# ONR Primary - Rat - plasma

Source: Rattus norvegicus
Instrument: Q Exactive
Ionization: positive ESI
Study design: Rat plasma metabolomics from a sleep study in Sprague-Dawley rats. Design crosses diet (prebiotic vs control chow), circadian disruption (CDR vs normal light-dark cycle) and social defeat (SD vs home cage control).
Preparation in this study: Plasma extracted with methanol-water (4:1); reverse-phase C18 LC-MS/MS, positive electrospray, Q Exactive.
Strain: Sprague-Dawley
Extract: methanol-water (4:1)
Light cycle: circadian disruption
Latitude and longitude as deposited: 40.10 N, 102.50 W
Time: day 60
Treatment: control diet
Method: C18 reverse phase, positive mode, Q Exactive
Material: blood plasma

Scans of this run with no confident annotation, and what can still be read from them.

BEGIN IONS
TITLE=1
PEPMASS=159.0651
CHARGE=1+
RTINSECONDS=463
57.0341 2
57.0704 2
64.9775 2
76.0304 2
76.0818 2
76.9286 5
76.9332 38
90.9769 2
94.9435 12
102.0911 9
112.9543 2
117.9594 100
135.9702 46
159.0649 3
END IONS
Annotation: Likely inorganic or metal-containing ion.

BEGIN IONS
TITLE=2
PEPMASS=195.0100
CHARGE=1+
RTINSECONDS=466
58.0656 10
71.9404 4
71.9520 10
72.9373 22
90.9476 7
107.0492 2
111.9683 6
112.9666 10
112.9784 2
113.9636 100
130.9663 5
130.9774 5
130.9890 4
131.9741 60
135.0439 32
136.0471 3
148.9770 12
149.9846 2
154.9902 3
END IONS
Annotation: Likely inorganic or metal-containing ion.

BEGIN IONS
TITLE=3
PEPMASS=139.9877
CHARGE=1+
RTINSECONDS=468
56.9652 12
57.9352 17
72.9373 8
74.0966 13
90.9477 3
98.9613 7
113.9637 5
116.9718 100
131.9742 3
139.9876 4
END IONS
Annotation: Likely inorganic or metal-containing ion.

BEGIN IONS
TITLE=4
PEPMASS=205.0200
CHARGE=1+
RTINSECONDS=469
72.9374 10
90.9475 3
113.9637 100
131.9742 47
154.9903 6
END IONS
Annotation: Likely inorganic or metal-containing ion.

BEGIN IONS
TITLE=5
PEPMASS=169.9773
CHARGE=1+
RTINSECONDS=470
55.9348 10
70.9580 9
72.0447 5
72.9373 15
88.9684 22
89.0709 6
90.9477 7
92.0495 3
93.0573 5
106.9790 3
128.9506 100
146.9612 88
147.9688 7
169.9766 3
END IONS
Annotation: Likely inorganic or metal-containing ion.

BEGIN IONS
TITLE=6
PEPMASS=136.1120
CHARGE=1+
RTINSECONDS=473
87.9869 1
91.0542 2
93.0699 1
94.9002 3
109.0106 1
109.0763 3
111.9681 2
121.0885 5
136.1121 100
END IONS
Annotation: Ion formula C9H14N+; adduct and structure open.

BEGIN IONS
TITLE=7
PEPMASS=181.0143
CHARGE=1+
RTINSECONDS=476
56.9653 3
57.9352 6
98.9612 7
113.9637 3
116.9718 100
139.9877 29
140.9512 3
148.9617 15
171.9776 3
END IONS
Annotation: Likely inorganic or metal-containing ion.

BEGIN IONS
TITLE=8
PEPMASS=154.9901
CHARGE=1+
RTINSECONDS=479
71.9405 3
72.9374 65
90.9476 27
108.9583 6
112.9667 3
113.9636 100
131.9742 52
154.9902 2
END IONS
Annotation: Likely inorganic or metal-containing ion.

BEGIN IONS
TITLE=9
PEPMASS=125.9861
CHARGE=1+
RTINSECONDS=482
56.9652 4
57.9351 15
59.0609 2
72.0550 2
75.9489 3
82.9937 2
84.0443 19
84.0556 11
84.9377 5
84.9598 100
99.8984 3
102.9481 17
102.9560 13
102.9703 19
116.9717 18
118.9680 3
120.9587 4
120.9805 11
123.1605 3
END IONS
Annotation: Likely inorganic or metal-containing ion.

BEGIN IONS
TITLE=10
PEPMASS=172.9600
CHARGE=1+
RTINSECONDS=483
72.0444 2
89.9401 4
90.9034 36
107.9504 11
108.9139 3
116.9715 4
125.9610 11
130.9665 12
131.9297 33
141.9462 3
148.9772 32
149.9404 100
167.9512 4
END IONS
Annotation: Likely inorganic or metal-containing ion.

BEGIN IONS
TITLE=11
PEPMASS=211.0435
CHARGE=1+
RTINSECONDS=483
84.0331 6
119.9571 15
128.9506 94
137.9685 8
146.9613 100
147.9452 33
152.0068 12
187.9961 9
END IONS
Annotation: Likely inorganic or metal-containing ion.

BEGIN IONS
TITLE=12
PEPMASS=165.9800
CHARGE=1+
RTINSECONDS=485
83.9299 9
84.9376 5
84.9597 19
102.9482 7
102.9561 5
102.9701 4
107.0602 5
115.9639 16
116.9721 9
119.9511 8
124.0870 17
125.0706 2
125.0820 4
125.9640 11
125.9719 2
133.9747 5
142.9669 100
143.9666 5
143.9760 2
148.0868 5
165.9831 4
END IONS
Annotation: Likely inorganic or metal-containing ion.

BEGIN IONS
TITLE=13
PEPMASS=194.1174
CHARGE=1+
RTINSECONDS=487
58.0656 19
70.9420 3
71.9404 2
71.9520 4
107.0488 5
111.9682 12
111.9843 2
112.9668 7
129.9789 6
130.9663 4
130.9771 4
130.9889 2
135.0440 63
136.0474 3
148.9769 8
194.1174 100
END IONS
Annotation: Tentatively (4-carboxyphenyl)methyl-trimethylazanium, C[N+](C)(C)Cc1ccc(C(=O)O)cc1 (C11H16NO2, [M]+).
Chance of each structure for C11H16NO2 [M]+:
(4-carboxyphenyl)methyl-trimethylazanium, C[N+](C)(C)Cc1ccc(C(=O)O)cc1, p=53%
other, p=47%
Assigned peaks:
194.1174 precursor
135.0440 C8H7O2+
107.0488 C7H7O+
58.0656 C3H8N+

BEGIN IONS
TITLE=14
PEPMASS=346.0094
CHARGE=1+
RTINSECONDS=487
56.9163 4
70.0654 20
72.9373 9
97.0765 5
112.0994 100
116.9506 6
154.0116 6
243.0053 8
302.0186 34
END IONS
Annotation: Mass differences fit CO2 to 302.0186.

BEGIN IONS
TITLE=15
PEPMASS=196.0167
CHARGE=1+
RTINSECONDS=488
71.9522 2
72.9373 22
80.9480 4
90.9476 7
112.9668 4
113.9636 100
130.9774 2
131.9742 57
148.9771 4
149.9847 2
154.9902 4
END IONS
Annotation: Likely inorganic or metal-containing ion.

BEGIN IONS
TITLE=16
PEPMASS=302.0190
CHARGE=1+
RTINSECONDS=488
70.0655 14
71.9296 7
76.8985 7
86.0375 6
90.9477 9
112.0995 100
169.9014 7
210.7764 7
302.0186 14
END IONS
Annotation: Likely inorganic or metal-containing ion. This scan alone may not settle the call.

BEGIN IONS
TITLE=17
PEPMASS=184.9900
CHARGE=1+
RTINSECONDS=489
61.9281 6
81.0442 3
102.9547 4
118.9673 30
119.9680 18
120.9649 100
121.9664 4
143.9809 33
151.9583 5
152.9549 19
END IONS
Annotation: Likely inorganic or metal-containing ion.

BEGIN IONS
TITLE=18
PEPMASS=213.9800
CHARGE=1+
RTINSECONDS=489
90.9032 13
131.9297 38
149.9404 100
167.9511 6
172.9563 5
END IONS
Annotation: Likely inorganic or metal-containing ion.

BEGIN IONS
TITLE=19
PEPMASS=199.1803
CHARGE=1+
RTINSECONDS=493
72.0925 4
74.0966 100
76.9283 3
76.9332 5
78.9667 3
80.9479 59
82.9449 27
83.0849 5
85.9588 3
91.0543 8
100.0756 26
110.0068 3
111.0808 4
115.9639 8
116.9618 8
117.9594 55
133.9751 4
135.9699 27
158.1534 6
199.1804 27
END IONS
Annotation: Ion formula C11H23N2O+; adduct and structure open. This scan alone may not settle the call. Much of the strong signal is not assigned to this ion.
